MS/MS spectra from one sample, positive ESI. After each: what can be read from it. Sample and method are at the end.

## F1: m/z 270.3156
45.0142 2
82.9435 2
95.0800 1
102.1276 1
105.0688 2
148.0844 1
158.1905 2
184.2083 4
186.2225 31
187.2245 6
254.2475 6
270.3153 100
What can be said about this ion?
Tentative composition C18H40N+. The call may need more than this one scan. RT 7.1 min.

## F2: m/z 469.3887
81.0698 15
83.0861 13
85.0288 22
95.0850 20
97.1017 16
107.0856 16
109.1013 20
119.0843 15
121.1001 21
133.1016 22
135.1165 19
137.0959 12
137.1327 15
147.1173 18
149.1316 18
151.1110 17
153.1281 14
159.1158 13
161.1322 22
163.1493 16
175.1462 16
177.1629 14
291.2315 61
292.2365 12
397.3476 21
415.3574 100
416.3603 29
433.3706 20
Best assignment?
Tentative composition C28H53O5+. Estimated probability 0.71. RT 7.2 min.
Assigned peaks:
81.0698 C6H9+
83.0861 C6H11+
85.0288 C4H5O2+
95.0850 C7H11+
97.1017 C7H13+
107.0856 C8H11+
109.1013 C8H13+
121.1001 C9H13+
133.1016 C10H13+
135.1165 C10H15+
137.0959 C9H13O+
137.1327 C10H17+
147.1173 C11H15+
149.1316 C11H17+
151.1110 C10H15O+
153.1281 C10H17O+
159.1158 C12H15+
161.1322 C12H17+
177.1629 C13H21+
397.3476 C28H45O+
415.3574 C28H47O2+

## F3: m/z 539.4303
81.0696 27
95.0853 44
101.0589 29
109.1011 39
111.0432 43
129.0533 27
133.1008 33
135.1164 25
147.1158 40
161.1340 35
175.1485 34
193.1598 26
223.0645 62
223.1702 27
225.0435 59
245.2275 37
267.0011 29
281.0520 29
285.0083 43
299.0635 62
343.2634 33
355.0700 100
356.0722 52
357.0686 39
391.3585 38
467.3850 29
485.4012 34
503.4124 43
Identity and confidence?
Low-mass fragments fit 135.1164 C10H15+, 133.1008 C10H13+, 109.1011 C8H13+, 95.0853 C7H11+, 81.0696 C6H9+. No confident formula. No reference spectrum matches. RT 7.2 min.

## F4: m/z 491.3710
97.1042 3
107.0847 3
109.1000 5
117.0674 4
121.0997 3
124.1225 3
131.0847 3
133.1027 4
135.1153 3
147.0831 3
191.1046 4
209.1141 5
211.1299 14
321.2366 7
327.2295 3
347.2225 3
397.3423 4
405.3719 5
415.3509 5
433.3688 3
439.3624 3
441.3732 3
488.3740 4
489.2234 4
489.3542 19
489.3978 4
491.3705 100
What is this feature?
Tentative composition C28H52NaO5+. Another ion of the same compound would help confirm this. RT 7.2 min.

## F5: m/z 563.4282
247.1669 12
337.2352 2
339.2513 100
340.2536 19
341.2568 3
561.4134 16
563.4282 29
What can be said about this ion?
Tentative composition C32H60NaO6+. Estimated probability 0.59. RT 7.3 min.
Assigned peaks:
247.1669 C14H24NaO2+
563.4282 C32H60NaO6+ (precursor)

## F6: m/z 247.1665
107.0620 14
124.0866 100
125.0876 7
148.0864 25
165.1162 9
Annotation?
Tentative composition C12H19N6+. Estimated probability 0.74. RT 7.3 min.
Assigned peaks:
124.0866 C6H10N3+
148.0864 C8H10N3+

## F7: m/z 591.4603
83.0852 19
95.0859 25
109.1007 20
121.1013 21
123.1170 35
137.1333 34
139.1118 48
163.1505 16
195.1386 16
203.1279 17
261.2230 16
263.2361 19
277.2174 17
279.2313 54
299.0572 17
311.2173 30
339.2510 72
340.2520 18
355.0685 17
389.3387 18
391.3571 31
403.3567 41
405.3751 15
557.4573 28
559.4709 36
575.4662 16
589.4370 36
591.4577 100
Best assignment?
Low-mass fragments fit 139.1118 C9H15O+, 123.1170 C9H15+, 121.1013 C9H13+, 109.1007 C8H13+, 95.0859 C7H11+, 83.0852 C6H11+. No confident formula. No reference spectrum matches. RT 7.7 min.

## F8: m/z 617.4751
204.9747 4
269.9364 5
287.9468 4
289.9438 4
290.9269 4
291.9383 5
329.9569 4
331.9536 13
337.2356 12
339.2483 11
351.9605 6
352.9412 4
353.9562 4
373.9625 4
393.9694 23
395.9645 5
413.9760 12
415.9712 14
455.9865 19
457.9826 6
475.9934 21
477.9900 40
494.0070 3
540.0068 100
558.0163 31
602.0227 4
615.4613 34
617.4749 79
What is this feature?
Tentative composition C36H66NaO6+. Another ion of the same compound would help confirm this. Much of the strong signal is not assigned to this ion. RT 7.7 min.

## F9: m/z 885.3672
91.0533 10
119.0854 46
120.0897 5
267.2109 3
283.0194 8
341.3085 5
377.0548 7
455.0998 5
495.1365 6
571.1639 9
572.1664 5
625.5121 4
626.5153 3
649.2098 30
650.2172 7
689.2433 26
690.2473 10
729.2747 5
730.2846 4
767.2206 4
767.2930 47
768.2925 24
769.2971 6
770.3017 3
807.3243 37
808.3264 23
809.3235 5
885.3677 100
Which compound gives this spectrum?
Tentatively CC(C)(c1ccccc1)c1ccc(OP2(=O)OCC3(CO2)COP(=O)(Oc2ccc(C(C)(C)c4ccccc4)cc2C(C)(C)c2ccccc2)OC3)c(C(C)(C)c2ccccc2)c1 (C53H58O8P2, [M+H]+). Estimated probability 0.54. RT 7.7 min.
Assigned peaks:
91.0533 C7H7+
119.0854 C9H11+
267.2109 C20H27+
377.0548 C14H19O8P2+
571.1639 C29H33O8P2+
649.2098 C35H39O8P2+
650.2172 C35H40O8P2+•
729.2747 C41H47O8P2+
767.2930 C51H44O5P+
768.2925 C51H46O3P2+•
808.3264 C47H54O8P2+•
885.3677 C53H59O8P2+ (precursor)
Candidates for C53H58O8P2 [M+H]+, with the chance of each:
CC(C)(c1ccccc1)c1ccc(OP2(=O)OCC3(CO2)COP(=O)(Oc2ccc(C(C)(C)c4ccccc4)cc2C(C)(C)c2ccccc2)OC3)c(C(C)(C)c2ccccc2)c1 0.54
none of these 0.46

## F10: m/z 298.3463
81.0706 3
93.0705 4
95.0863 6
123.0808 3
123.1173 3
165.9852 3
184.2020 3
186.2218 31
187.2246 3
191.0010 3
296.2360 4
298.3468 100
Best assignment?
Ion formula C20H44N+; adduct and structure open. A better scan would help confirm this. Estimated probability 0.91. RT 7.9 min.
Assigned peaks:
186.2218 C12H28N+
298.3468 C20H44N+ (precursor)

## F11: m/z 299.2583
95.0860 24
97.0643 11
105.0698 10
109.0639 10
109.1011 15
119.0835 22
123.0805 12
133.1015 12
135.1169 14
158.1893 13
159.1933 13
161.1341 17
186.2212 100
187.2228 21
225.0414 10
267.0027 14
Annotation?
Tentative composition C18H35O3+. RT 8.0 min.

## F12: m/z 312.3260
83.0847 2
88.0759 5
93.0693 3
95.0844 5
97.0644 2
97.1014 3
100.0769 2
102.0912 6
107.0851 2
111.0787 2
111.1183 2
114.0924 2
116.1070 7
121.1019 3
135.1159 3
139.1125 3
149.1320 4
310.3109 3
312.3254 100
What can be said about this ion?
C20H42NO+; most likely C20H41NO as [M+H]+. No structure assigned. Class: Fatty Acyls. Estimated probability 0.78. RT 8.0 min.
Assigned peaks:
83.0847 C6H11+
88.0759 C4H10NO+
93.0693 C7H9+
97.0644 C6H9O+
97.1014 C7H13+
102.0912 C5H12NO+
107.0851 C8H11+
116.1070 C6H14NO+
121.1019 C9H13+
135.1159 C10H15+
139.1125 C9H15O+
149.1320 C11H17+
312.3254 C20H42NO+ (precursor)

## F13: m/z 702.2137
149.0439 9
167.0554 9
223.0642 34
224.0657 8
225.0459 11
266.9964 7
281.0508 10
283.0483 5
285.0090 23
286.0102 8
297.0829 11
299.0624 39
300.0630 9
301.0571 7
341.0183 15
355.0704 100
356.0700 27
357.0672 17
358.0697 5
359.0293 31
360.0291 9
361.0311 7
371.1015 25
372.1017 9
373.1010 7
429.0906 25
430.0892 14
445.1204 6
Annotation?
Reads as siloxane background ion. Estimated probability 0.95. RT 8.1 min.

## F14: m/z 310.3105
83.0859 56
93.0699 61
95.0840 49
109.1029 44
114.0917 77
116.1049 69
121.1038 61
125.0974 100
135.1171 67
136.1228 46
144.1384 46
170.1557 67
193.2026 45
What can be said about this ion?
Tentative composition C20H40NO+. RT 8.1 min.

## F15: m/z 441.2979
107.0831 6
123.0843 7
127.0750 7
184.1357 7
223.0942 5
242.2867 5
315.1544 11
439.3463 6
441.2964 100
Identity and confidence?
Tentative composition C26H42NaO4+. RT 8.3 min.

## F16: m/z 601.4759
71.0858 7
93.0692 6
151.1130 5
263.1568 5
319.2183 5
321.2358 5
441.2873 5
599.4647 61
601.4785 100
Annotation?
Low-mass fragments fit 93.0692 C7H9+, 71.0858 C5H11+. No confident formula. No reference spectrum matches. RT 8.3 min.

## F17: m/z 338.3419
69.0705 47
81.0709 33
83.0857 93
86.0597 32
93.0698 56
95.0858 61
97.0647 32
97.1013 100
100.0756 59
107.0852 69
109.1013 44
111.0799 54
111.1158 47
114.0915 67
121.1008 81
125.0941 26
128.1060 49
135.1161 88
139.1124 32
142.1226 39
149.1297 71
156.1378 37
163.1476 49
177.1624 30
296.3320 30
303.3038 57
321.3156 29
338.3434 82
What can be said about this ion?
C22H44NO+; most likely C22H43NO as [M+H]+. No structure assigned. Class: Fatty Acyls. Estimated probability 0.96. RT 8.5 min.
Assigned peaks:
69.0705 C5H9+
83.0857 C6H11+
86.0597 C4H8NO+
93.0698 C7H9+
95.0858 C7H11+
97.0647 C6H9O+
97.1013 C7H13+
100.0756 C5H10NO+
107.0852 C8H11+
109.1013 C8H13+
111.0799 C7H11O+
111.1158 C8H15+
114.0915 C6H12NO+
121.1008 C9H13+
128.1060 C7H14NO+
135.1161 C10H15+
139.1124 C9H15O+
142.1226 C8H16NO+
156.1378 C9H18NO+
163.1476 C12H19+
296.3320 C20H42N+
303.3038 C22H39+
321.3156 C22H41O+
338.3434 C22H44NO+ (precursor)

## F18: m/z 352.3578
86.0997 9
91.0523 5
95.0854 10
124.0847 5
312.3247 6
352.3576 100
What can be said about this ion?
Tentative composition C23H46NO+. RT 8.6 min.

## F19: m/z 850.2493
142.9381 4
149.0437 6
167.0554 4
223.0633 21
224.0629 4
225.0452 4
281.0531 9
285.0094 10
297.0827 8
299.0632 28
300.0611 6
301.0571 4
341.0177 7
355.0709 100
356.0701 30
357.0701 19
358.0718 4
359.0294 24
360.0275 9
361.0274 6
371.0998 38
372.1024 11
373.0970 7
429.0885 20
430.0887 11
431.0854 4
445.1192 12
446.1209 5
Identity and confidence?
Reads as siloxane background ion. Estimated probability 0.95. RT 9.0 min.

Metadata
Organism: Homo sapiens
Instrument: maXis
Material: blood plasma
Study: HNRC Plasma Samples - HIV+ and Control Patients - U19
